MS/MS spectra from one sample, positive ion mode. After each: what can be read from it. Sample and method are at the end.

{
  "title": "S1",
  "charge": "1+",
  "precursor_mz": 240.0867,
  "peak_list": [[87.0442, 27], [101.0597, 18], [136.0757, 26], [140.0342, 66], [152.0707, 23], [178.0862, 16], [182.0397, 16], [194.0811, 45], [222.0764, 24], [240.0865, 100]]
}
The ion is C11H14NO5+. A better scan would help confirm this. Estimated probability 0.97. RT = 0.4 min.
Annotated peaks: 240.0865: precursor; 222.0764: C11H12NO4+ loss of H2O; 194.0811: C10H12NO3+ loss of CH2O2; 178.0862: C10H12NO2+ loss of CH2O3; 152.0707: C8H10NO2+ loss of C3H4O3; 140.0342: C6H6NO3+; 136.0757: C8H10NO+; 101.0597: C5H9O2+; 87.0442: C4H7O2+

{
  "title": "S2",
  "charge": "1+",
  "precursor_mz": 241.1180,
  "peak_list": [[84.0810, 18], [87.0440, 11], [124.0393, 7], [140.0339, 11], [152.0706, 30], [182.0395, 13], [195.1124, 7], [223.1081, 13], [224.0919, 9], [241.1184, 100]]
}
Ion C11H17N2O4+, likely [M+H]+ of C11H16N2O4; structure open. Estimated probability 0.71. RT = 0.4 min.
Annotated peaks: 241.1184: precursor; 224.0919: C11H14NO4+ loss of NH3; 223.1081: C11H15N2O3+ loss of H2O; 195.1124: C10H15N2O2+ loss of CH2O2; 152.0706: C8H10NO2+ loss of C3H7NO2; 140.0339: C6H6NO3+; 124.0393: C6H6NO2+; 87.0440: C4H7O2+; 84.0810: C5H10N+

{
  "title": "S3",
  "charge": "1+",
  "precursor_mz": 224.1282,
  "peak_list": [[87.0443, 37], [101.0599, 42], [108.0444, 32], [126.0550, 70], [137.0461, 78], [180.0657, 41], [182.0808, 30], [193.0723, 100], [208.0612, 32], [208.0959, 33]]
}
Tentative composition C12H18NO3+. Estimated probability 0.66. RT = 0.4 min.
Annotated peaks: 182.0808: C9H12NO3+ loss of C3H6; 180.0657: C9H10NO3+ loss of C3H8; 126.0550: C6H8NO2+ loss of C6H10O; 108.0444: C6H6NO+; 101.0599: C5H9O2+; 87.0443: C4H7O2+

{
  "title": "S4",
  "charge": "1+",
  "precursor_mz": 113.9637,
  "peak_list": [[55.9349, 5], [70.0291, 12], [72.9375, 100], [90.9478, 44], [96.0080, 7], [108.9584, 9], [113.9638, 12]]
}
Likely iron adduct ion: FeC2H4NO+. Estimated probability 0.97. RT = 0.4 min

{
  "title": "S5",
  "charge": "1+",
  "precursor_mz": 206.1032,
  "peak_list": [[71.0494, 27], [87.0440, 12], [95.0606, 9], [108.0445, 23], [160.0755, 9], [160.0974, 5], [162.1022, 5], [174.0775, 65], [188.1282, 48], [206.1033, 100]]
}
Neutral losses: CH4O to 174.0775. By mass alone: 174.0775 C8H8N5+, 162.1022 C9H12N3+, 160.0974 C7H14NO3+, 160.0755 C10H10NO+, 95.0606 C5H7N2+, 87.0440 C4H7O2+, 71.0494 C4H7O+. No confident formula. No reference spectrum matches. RT = 0.4 min

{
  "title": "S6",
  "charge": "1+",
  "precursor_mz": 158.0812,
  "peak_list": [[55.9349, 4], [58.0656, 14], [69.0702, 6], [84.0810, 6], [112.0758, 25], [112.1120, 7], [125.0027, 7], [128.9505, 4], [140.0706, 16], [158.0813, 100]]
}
Ion C7H12NO3+, likely [M+H]+ of C7H11NO3; structure open. Estimated probability 0.81. RT = 0.5 min.
Annotated peaks: 158.0813: precursor; 140.0706: C7H10NO2+ loss of H2O; 112.0758: C6H10NO+ loss of CH2O2; 84.0810: C5H10N+ loss of C2H2O3; 69.0702: C5H9+ loss of C2H3NO3; 58.0656: C3H8N+

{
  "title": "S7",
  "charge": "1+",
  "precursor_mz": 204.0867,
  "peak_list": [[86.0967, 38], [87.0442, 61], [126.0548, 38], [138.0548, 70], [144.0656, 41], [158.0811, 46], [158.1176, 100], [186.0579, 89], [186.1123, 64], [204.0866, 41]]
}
Ion C8H14NO5+, likely [M+H]+ of C8H13NO5; structure open. Estimated probability 0.83. RT = 0.5 min.
Annotated peaks: 204.0866: precursor; 158.0811: C7H12NO3+ loss of CH2O2; 144.0656: C6H10NO3+ loss of C2H4O2; 138.0548: C7H8NO2+ loss of CH6O3; 126.0548: C6H8NO2+ loss of C2H6O3; 87.0442: C4H7O2+; 86.0967: C5H12N+

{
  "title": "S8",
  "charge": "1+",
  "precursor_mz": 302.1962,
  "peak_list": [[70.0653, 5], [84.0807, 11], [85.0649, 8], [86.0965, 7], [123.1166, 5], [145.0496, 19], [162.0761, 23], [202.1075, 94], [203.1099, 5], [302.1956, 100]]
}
Likely CC1(C)CC(O)CC(C)(C)N1CCOC(=O)CCC(=O)O (C15H27NO5, [M+H]+). Estimated probability 0.70. RT = 0.5 min.
Structure candidates for C15H27NO5 [M+H]+, most likely first: 0.70 CC1(C)CC(O)CC(C)(C)N1CCOC(=O)CCC(=O)O; 0.30 not listed
Annotated peaks: 302.1956: precursor; 202.1075: C9H16NO4+; 162.0761: C6H12NO4+; 145.0496: C6H9O4+; 123.1166: C9H15+; 86.0965: C5H12N+; 85.0649: C5H9O+; 84.0807: C5H10N+ tetrahydropyridinium (piperidine type); 70.0653: C4H8N+

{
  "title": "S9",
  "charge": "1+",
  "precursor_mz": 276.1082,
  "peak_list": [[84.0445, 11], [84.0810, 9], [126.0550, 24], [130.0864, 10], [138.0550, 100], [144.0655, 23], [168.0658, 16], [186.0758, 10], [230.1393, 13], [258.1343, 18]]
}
[M+H-H2O]+ of C11H19NO8; best candidate, uncertain: N-Acetylmuramic Acid, CC(=O)NC1C(O)OC(CO)C(O)C1OC(C)C(=O)O. Estimated probability 0.69. RT = 0.5 min.
Structure candidates, most likely first: 0.69 N-Acetylmuramic Acid, CC(=O)NC1C(O)OC(CO)C(O)C1OC(C)C(=O)O as [M+H-H2O]+; 0.17 CC(O)=NC1C2OCC(O2)C(O)C1OC(C)C(=O)O as [M+H]+; 0.14 not listed
Annotated peaks: 186.0758: C8H12NO4+ loss of C3H6O3; 168.0658: C8H10NO3+; 144.0655: C6H10NO3+; 138.0550: C7H8NO2+; 130.0864: C6H12NO2+; 126.0550: C6H8NO2+; 84.0810: C5H10N+; 84.0445: C4H6NO+

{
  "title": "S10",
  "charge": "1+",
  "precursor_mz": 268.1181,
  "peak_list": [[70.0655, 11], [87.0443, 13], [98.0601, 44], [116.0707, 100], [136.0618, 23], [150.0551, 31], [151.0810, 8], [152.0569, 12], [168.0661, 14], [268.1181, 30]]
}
Ion C13H18NO5+, likely [M+H]+ of C13H17NO5; structure open. Estimated probability 0.73. RT = 0.5 min.
Annotated peaks: 268.1181: precursor; 168.0661: C8H10NO3+; 150.0551: C8H8NO2+; 116.0707: C5H10NO2+; 98.0601: C5H8NO+; 87.0443: C4H7O2+; 70.0655: C4H8N+

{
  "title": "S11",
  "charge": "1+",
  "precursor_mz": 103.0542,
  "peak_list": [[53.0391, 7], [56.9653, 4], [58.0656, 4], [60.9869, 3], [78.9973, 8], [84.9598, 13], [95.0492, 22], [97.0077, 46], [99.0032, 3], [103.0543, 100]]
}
The ion is C8H7+. May be an in-source fragment. RT = 0.5 min

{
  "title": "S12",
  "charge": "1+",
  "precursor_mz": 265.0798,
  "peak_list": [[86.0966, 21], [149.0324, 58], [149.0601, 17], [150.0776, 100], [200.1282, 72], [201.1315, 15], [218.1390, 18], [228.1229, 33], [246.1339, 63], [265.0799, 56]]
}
The ion is C10H14N2NaO5+. RT = 0.5 min

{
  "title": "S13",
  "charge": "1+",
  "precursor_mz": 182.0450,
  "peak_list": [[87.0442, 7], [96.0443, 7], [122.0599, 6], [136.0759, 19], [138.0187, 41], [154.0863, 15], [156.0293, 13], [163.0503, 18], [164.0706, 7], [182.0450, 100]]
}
Tentative composition C8H8NO4+. Estimated probability 0.62. RT = 0.5 min.
Annotated peaks: 182.0450: precursor; 156.0293: C6H6NO4+ loss of C2H2; 138.0187: C6H4NO3+ loss of C2H4O; 96.0443: C5H6NO+ loss of C3H2O3

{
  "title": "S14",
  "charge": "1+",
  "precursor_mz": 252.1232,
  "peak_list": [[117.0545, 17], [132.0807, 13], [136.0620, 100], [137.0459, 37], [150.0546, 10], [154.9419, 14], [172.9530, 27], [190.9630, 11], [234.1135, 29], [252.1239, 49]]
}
The ion is C13H18NO4+. A better scan would help confirm this. RT = 0.5 min

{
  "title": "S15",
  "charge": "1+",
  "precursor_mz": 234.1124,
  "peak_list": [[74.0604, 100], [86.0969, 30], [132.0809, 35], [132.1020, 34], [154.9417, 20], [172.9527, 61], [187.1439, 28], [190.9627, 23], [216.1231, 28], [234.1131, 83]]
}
Tentative composition C13H16NO3+. May be an in-source fragment. RT = 0.5 min

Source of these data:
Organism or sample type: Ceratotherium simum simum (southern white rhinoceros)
MS platform: Q Exactive
Sample: health: healthy; material: feces; extract: methanol-water (1:1); method: C18 reverse phase, positive ESI, Q Exactive; sex: female; latitude and longitude as deposited: 32.88 N, 117.23 W; setting: zoo
Study: SD Zoo - Rhino fecal samples 2019
Repository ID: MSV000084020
